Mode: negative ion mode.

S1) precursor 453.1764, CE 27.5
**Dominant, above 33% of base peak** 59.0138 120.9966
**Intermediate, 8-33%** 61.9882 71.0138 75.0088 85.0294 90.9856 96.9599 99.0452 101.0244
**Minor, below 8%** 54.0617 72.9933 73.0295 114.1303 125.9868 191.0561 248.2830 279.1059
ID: Main product ions: 75.0088 C2H3O3-, 71.0138 C3H3O2-, 59.0138 C2H3O2-. Tentative composition C22H29O10-. Estimated probability 0.70.

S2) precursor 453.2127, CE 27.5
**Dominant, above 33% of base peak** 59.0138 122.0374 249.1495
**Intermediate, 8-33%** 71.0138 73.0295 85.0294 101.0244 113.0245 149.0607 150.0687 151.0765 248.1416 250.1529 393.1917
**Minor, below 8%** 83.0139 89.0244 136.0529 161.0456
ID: Peaks explained: 249.1495 C15H21O3-, 151.0765 C9H11O2-, 71.0138 C3H3O2-, 59.0138 C2H3O2-. Tentative composition C23H33O9-. Estimated probability 0.84.

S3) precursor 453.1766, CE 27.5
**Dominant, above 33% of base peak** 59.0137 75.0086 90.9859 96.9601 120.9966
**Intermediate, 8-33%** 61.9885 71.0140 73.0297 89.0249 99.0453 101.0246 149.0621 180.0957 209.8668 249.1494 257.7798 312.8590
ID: Assigned ions: 101.0246 C4H5O3-, 99.0453 C5H7O2-, 75.0086 C2H3O3-, 59.0137 C2H3O2-. Tentative composition C22H29O10-. Estimated probability 0.74.

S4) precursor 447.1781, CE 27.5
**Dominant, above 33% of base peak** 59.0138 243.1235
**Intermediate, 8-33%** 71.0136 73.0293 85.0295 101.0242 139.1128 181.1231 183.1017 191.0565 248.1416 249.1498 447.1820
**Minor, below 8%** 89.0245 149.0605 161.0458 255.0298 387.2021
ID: By mass alone: 161.0458 C6H9O5-, 139.1128 C9H15O-, 89.0245 C3H5O3-, 85.0295 C4H5O2-, 73.0293 C3H5O2-, 71.0136 C3H3O2-, 59.0138 C2H3O2-.

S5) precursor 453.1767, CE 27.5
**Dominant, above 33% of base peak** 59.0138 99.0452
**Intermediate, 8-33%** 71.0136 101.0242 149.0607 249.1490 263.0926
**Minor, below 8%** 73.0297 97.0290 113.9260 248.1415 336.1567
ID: Tentative composition C22H29O10-. Estimated probability 0.80.

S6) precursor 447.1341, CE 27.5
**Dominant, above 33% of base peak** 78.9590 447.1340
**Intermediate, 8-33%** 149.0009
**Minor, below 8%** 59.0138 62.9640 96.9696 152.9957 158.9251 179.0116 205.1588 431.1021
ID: Peaks explained: 149.0009 C4H6O4P-, 78.9590 O3P-. Tentative composition C19H29O8P2-. Estimated probability 0.57.
Structure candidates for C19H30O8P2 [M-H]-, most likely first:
- CC(C)(C)c1ccc(OP2(=O)OCC3(COP(=O)(O)OC3)CO2)c(C(C)(C)C)c1: 47%
- other: 53%

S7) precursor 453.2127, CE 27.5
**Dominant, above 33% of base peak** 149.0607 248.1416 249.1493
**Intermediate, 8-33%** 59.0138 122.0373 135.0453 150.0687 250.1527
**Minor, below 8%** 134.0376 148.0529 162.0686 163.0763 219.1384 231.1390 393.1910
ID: Fragments: 149.0607 C9H9O2-, 135.0453 C8H7O2-, 59.0138 C2H3O2-. Likely formula C23H34O9 ([M-H]-, ion C23H33O9-). Estimated probability 0.97.

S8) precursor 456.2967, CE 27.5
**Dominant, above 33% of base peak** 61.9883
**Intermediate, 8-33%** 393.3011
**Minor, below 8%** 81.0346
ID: Tentative composition C24H42NO7-. Estimated probability 0.81.

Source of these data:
Study organism: Helianthus annuus
Mass spectrometer: Q Exactive
Data set: Reference metabolome of Helianthus annuus, several tissues, redundant spectra removed
